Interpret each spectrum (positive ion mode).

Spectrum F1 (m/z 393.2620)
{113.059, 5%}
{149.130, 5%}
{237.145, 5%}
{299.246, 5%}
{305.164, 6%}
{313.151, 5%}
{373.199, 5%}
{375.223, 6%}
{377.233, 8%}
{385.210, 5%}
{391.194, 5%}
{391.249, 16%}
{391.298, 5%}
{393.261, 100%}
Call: Ion formula probably C23H37O5+. This scan alone may not settle the call. Elutes at 5.4 min.

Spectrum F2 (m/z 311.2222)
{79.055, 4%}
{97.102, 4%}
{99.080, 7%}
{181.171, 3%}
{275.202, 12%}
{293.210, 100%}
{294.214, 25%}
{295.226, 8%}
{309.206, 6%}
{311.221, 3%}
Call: C18H31O4+; most likely C18H30O4 as [M+H]+. No structure assigned. Elutes at 5.5 min.
Annotated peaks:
  m/z 311.221 C18H31O4+ (precursor)
  m/z 293.210 C18H29O3+ loss of H2O
  m/z 99.080 C6H11O+

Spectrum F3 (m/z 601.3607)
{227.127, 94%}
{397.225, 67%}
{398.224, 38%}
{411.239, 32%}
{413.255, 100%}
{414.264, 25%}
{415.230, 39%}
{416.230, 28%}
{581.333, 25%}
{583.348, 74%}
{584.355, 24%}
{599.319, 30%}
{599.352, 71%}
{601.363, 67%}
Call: Mass differences fit H2O to 583.348. Elutes at 5.5 min.

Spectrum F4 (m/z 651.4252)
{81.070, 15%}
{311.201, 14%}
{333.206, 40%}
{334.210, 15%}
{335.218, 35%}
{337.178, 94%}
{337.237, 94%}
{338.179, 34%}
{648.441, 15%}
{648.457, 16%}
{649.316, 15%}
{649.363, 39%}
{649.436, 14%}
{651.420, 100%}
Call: By mass alone: 81.070 C6H9+. Elutes at 5.5 min.

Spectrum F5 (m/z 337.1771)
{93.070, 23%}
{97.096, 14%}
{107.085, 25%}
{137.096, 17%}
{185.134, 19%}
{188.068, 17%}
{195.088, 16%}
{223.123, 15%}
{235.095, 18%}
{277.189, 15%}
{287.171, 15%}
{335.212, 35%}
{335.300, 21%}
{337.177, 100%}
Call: The ion is C20H26NaO3+. Another ion of the same compound would help confirm this. Elutes at 5.5 min.

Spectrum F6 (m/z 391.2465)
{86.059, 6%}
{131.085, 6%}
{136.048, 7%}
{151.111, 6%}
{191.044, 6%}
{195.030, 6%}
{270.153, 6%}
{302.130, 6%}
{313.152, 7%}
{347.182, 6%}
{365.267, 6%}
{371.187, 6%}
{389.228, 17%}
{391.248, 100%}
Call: Ion formula probably C23H35O5+. This scan alone may not settle the call. Elutes at 5.5 min.

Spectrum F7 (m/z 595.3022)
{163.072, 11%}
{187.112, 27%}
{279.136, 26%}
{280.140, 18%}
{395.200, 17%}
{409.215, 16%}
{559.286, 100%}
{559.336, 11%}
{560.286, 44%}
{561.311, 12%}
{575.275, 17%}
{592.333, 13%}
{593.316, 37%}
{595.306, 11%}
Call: Ion formula probably C38H43O6+. This scan alone may not settle the call. Elutes at 5.5 min.

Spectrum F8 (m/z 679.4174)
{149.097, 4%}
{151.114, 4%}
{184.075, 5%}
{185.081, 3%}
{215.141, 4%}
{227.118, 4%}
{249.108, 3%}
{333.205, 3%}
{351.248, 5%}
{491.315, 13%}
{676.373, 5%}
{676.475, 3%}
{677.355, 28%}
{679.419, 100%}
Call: Ion formula probably C39H60NaO8+. Elutes at 5.6 min.

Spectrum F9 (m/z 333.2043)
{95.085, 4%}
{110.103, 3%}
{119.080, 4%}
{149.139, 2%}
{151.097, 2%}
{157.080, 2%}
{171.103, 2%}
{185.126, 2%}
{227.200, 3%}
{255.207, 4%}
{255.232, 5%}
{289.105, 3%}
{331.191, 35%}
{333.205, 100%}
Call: Ion formula probably C20H29O4+. This scan alone may not settle the call. Elutes at 5.6 min.

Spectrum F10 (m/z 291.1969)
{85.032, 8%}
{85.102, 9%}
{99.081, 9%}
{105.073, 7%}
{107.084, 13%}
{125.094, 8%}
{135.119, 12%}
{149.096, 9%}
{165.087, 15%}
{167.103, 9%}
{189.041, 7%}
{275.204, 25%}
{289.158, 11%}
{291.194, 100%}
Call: The ion is C18H27O3+. This scan alone may not settle the call. Elutes at 5.6 min.

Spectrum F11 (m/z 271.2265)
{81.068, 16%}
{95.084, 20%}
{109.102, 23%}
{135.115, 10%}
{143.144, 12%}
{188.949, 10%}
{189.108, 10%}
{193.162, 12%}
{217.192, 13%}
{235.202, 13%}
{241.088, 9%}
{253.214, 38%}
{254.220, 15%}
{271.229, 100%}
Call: Not annotated. Elutes at 5.7 min.

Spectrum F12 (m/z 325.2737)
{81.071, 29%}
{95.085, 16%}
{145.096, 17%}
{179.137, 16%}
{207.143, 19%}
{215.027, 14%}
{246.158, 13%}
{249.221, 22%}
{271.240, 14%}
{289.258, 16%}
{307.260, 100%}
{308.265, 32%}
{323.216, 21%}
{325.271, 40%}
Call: Ion formula probably C20H37O3+. Elutes at 5.7 min.

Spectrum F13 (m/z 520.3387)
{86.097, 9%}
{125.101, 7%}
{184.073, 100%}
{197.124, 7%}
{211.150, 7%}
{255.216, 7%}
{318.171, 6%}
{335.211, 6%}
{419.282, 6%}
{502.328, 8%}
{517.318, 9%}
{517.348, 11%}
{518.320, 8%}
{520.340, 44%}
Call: A weak lead: LPC 18:2, C26H50NO7P, [M+H]+. Elutes at 5.7 min.
Annotated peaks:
  m/z 520.340 C26H51NO7P+ (precursor)
  m/z 502.328 C26H49NO6P+ loss of H2O
  m/z 184.073 C5H15NO4P+
  m/z 86.097 C5H12N+

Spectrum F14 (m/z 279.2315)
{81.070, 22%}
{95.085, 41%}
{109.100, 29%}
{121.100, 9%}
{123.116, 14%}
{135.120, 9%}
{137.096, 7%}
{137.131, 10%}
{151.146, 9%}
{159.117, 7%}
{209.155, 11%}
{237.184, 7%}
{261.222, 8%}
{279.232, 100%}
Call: The ion is C18H31O2+. This scan alone may not settle the call. Elutes at 5.7 min.
Annotated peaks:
  m/z 279.232 C18H31O2+ (precursor)
  m/z 237.184 C15H25O2+ loss of C3H6
  m/z 137.096 C9H13O+
  m/z 123.116 C9H15+
  m/z 109.100 C8H13+
  m/z 95.085 C7H11+
  m/z 81.070 C6H9+

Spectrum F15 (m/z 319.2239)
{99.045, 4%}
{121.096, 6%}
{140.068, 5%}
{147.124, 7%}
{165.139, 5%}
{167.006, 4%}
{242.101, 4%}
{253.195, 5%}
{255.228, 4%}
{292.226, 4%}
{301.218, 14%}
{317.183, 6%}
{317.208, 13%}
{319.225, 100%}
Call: Ion formula probably C18H32NaO3+. This scan alone may not settle the call. Elutes at 5.7 min.

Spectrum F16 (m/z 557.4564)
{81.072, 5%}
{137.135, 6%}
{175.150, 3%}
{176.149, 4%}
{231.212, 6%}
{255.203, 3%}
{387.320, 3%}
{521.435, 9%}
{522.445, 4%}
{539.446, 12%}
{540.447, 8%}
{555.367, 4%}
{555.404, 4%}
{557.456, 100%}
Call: The ion is C36H61O4+. Elutes at 5.7 min.

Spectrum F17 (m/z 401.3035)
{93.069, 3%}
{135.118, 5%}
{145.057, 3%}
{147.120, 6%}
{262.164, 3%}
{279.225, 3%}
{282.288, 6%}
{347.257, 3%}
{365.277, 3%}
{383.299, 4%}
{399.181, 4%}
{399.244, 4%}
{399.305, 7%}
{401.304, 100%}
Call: Ion formula probably C26H41O3+. This scan alone may not settle the call. Elutes at 5.8 min.

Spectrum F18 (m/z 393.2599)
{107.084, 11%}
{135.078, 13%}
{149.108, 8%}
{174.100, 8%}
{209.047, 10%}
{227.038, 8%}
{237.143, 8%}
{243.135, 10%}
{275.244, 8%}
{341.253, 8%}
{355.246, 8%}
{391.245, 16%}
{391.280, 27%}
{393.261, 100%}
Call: No annotation. Elutes at 5.8 min.

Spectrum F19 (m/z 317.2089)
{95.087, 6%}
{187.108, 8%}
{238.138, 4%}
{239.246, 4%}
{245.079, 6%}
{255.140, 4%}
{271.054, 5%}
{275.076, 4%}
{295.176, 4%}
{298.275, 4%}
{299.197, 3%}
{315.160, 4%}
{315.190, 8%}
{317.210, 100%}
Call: Ion formula probably C18H30NaO3+. This scan alone may not settle the call. Elutes at 5.9 min.

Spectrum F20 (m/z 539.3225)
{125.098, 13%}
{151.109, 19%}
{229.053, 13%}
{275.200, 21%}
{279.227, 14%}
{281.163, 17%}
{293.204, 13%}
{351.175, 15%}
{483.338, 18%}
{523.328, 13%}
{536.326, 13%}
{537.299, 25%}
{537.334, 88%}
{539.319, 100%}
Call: Ion formula probably C26H49N2NaO6P+. Another ion of the same compound would help confirm this. Elutes at 5.9 min.

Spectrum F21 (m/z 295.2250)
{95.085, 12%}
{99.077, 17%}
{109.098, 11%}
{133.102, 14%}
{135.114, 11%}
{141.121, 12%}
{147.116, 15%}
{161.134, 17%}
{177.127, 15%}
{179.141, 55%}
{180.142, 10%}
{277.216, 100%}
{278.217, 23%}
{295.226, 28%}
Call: The ion is C18H31O3+. This scan alone may not settle the call. Elutes at 5.9 min.

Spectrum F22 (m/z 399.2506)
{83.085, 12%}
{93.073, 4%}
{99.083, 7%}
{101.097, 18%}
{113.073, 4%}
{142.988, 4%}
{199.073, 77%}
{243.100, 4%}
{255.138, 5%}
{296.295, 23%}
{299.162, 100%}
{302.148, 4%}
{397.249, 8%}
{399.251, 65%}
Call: Likely Tri(butoxyethyl)phosphate, CCCCOCCOP(=O)(OCCOCCCC)OCCOCCCC (C18H39O7P, [M+H]+). Class: Organic phosphoric acids and derivatives. Elutes at 5.9 min.
Annotated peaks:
  m/z 299.162 C12H28O6P+
  m/z 199.073 C6H16O5P+
  m/z 83.085 C6H11+
Candidates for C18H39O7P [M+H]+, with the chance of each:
  Tri(butoxyethyl)phosphate, CCCCOCCOP(=O)(OCCOCCCC)OCCOCCCC: 0.89
  other: 0.11

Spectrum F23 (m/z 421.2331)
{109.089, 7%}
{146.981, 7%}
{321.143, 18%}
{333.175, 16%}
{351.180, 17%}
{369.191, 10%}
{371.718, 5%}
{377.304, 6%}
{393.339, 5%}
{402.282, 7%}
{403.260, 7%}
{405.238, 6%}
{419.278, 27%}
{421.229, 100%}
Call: Ion formula probably C18H39NaO7P+. This scan alone may not settle the call. Elutes at 6.0 min.

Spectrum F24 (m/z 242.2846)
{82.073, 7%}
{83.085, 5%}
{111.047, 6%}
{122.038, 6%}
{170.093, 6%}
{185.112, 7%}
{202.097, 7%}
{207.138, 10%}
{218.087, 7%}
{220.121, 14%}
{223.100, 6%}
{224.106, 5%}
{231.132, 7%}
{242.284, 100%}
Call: Ion formula probably C16H36N+. Elutes at 6.0 min.

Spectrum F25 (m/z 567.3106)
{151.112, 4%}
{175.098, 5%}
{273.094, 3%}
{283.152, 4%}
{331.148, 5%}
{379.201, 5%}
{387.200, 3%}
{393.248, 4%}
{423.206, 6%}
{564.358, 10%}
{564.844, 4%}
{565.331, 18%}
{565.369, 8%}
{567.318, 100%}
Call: Not annotated. Elutes at 6.0 min.

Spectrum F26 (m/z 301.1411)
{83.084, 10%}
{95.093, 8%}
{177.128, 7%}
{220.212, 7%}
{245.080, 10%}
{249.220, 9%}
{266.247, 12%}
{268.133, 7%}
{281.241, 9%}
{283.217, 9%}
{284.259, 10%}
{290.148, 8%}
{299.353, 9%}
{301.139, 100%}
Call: Ion formula probably C16H22NaO4+. Elutes at 6.0 min.

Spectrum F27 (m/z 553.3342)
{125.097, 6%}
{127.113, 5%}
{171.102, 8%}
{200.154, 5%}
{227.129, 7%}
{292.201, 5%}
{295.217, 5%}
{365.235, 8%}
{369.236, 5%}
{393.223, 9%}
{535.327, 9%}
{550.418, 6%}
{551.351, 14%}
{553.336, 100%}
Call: Ion formula probably C30H49O9+. This scan alone may not settle the call. Elutes at 6.1 min.

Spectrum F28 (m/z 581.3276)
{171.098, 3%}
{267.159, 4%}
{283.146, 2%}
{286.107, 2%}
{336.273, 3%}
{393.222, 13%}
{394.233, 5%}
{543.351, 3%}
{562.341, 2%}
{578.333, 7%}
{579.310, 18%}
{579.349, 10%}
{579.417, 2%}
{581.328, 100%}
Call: The ion is C29H50NaO10+. This scan alone may not settle the call. Elutes at 6.1 min.

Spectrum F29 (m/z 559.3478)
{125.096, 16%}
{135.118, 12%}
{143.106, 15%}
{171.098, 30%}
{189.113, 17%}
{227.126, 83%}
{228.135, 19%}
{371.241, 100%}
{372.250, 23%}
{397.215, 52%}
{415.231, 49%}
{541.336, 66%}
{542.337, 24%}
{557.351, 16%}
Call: Ion formula probably C29H51O10+. Elutes at 6.2 min.
Annotated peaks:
  m/z 541.336 C29H49O9+ loss of H2O
  m/z 415.231 C21H35O8+
  m/z 371.241 C20H35O6+
  m/z 143.106 C8H15O2+
  m/z 125.096 C8H13O+
